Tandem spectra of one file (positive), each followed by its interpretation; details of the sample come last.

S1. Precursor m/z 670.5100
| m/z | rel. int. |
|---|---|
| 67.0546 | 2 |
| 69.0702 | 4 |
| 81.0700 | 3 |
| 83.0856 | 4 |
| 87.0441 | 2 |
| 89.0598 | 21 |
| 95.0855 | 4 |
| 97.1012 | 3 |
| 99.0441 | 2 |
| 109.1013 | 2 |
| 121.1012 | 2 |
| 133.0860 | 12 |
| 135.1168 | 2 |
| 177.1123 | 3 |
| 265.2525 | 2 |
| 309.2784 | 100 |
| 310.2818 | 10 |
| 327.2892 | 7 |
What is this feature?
Best ion formula, uncertain: C34H72NO11+. Another ion of the same compound would help confirm this. Confidence 0.87. Retention time: 417 s.
Annotated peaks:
- 327.2892 C20H39O3+
- 309.2784 C20H37O2+
- 95.0855 C7H11+
- 89.0598 C4H9O2+
- 83.0856 C6H11+
- 69.0702 C5H9+

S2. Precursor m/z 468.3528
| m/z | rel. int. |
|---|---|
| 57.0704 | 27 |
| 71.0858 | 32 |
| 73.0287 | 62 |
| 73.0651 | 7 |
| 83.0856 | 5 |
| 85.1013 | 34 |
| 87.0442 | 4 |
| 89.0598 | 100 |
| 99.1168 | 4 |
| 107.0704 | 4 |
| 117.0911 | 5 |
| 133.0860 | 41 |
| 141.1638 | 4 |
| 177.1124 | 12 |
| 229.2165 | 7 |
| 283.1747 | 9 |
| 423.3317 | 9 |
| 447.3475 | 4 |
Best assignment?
Ion C23H50NO8+, likely [M+NH4]+ of C23H46O8; structure open. Confidence 0.81. Retention time: 417 s.
Annotated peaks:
- 423.3317 C22H47O7+ loss of CH3NO
- 283.1747 C12H27O7+
- 229.2165 C14H29O2+
- 141.1638 C10H21+
- 117.0911 C6H13O2+
- 89.0598 C4H9O2+
- 85.1013 C6H13+
- 83.0856 C6H11+
- 73.0651 C4H9O+
- 73.0287 C3H5O2+
- 71.0858 C5H11+
- 57.0704 C4H9+
Candidates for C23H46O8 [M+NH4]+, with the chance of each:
- CCCCCCCCCCOCCOCCOCCOCCOCCOCCOC=O (in silico) (19%)
- none of these (81%)

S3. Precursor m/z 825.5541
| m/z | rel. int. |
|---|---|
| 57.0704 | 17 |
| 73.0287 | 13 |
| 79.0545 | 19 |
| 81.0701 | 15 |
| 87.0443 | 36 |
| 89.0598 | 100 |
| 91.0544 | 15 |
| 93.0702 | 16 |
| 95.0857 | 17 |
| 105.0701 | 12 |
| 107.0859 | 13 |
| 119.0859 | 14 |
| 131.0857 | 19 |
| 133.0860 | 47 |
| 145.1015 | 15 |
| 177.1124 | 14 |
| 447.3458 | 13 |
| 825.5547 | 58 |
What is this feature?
Ion C40H82NaO15+, likely [M+Na]+ of C40H82O15; structure open. Another ion of the same compound would help confirm this. Confidence 0.82. Retention time: 418 s.
Annotated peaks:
- 825.5547 C40H82NaO15+ (precursor)
- 145.1015 C11H13+
- 131.0857 C10H11+
- 119.0859 C9H11+
- 107.0859 C8H11+
- 105.0701 C8H9+
- 95.0857 C7H11+
- 93.0702 C7H9+
- 91.0544 C7H7+
- 89.0598 C4H9O2+
- 87.0443 C4H7O2+
- 81.0701 C6H9+
- 79.0545 C6H7+
- 73.0287 C3H5O2+
- 57.0704 C4H9+

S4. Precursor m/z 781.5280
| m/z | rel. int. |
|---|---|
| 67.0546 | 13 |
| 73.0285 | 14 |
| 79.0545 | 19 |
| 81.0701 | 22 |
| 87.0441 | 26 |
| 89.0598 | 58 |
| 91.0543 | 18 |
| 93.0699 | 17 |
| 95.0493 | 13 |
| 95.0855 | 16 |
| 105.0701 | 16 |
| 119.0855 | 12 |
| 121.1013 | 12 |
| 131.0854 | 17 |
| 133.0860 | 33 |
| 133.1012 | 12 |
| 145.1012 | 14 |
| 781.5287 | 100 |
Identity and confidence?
Ion C38H78NaO14+, likely [M+Na]+ of C38H78O14; structure open. Another ion of the same compound would help confirm this. Confidence 0.86. Retention time: 418 s.
Annotated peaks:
- 781.5287 C38H78NaO14+ (precursor)
- 145.1012 C11H13+
- 131.0854 C10H11+
- 121.1013 C9H13+
- 119.0855 C9H11+
- 105.0701 C8H9+
- 95.0855 C7H11+
- 95.0493 C6H7O+
- 93.0699 C7H9+
- 91.0543 C7H7+
- 89.0598 C4H9O2+
- 87.0441 C4H7O2+
- 81.0701 C6H9+
- 79.0545 C6H7+
- 73.0285 C3H5O2+
- 67.0546 C5H7+

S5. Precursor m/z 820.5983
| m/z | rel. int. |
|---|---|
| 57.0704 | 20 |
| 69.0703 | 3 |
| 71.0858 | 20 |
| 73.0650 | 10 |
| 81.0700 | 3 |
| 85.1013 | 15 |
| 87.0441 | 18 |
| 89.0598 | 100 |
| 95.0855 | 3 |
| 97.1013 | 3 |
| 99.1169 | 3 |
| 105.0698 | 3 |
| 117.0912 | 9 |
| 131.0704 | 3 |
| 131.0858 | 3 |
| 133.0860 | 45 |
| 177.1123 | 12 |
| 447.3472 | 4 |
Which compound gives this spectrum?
Ion C40H86NO15+, likely [M+NH4]+ of C40H82O15; structure open. Confidence 0.87. Retention time: 418 s.
Annotated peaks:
- 447.3472 C28H47O4+
- 117.0912 C6H13O2+
- 89.0598 C4H9O2+
- 87.0441 C4H7O2+
- 85.1013 C6H13+
- 73.0650 C4H9O+
- 71.0858 C5H11+
- 57.0704 C4H9+
Candidates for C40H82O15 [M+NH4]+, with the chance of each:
- CCCCCCCCCCCCOCCOCCOCCOCCOCCOCCOCCOCCOCCOCCOCCOCCOCCOCCO (42%)
- none of these (58%)

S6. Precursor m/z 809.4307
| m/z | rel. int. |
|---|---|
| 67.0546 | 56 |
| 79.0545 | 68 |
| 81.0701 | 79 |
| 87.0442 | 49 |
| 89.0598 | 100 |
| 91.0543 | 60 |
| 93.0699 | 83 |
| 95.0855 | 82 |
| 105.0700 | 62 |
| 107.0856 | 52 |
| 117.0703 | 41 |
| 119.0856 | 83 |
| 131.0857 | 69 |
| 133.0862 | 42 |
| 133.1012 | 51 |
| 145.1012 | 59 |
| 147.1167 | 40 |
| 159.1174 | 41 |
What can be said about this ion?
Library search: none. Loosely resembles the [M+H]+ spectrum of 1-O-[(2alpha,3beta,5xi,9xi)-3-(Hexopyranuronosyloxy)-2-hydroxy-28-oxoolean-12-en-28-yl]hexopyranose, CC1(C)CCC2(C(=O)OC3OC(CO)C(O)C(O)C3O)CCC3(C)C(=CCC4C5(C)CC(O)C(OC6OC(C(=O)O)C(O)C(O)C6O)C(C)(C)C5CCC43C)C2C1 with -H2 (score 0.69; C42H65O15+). No confident formula. Fragments with one fitting formula: 159.1174 C12H15+, 147.1167 C11H15+, 145.1012 C11H13+, 131.0857 C10H11+, 119.0856 C9H11+, 117.0703 C9H9+, 107.0856 C8H11+, 105.0700 C8H9+, 95.0855 C7H11+, 93.0699 C7H9+, 91.0543 C7H7+, 89.0598 C4H9O2+, 87.0442 C4H7O2+, 81.0701 C6H9+, 79.0545 C6H7+, 67.0546 C5H7+. Retention time: 419 s.

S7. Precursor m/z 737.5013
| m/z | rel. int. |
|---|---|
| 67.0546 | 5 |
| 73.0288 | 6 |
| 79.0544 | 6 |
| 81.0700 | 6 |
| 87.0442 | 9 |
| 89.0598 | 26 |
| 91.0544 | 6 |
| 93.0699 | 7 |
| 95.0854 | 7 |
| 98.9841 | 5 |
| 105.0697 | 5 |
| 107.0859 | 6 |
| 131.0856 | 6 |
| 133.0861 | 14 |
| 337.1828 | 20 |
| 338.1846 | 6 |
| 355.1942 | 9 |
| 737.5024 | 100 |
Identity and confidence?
Ion C36H74NaO13+, likely [M+Na]+ of C36H74O13; structure open. Another ion of the same compound would help confirm this. Confidence 0.90. Retention time: 419 s.
Annotated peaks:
- 737.5024 C36H74NaO13+ (precursor)
- 131.0856 C10H11+
- 107.0859 C8H11+
- 105.0697 C8H9+
- 95.0854 C7H11+
- 93.0699 C7H9+
- 91.0544 C7H7+
- 89.0598 C4H9O2+
- 87.0442 C4H7O2+
- 81.0700 C6H9+
- 79.0544 C6H7+
- 73.0288 C3H5O2+
- 67.0546 C5H7+

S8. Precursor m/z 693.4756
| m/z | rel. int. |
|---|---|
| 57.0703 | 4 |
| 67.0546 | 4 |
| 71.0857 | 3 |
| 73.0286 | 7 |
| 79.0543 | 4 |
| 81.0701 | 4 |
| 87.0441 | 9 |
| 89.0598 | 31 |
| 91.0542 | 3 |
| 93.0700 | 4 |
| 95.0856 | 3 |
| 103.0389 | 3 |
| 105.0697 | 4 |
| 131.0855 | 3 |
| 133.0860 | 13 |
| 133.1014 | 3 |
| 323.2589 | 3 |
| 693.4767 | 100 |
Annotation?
Ion C34H70NaO12+, likely [M+Na]+ of C34H70O12; structure open. Likely class: Organooxygen compounds. Another ion of the same compound would help confirm this. Confidence 0.86. Retention time: 420 s.
Annotated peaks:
- 693.4767 C34H70NaO12+ (precursor)
- 323.2589 C20H35O3+
- 131.0855 C10H11+
- 105.0697 C8H9+
- 103.0389 C4H7O3+
- 95.0856 C7H11+
- 93.0700 C7H9+
- 91.0542 C7H7+
- 89.0598 C4H9O2+
- 87.0441 C4H7O2+
- 81.0701 C6H9+
- 79.0543 C6H7+
- 73.0286 C3H5O2+
- 71.0857 C5H11+
- 67.0546 C5H7+
- 57.0703 C4H9+

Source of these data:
Organism or sample type: Homo sapiens
Acquired on: Q Exactive
Study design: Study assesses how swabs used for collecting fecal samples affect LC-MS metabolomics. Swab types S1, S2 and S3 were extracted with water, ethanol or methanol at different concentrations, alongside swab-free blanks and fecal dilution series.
Material: feces
Method: C18 RP-UHPLC Q Exactive positive
Extract: 90% ethanol
Swab type: S1
Project: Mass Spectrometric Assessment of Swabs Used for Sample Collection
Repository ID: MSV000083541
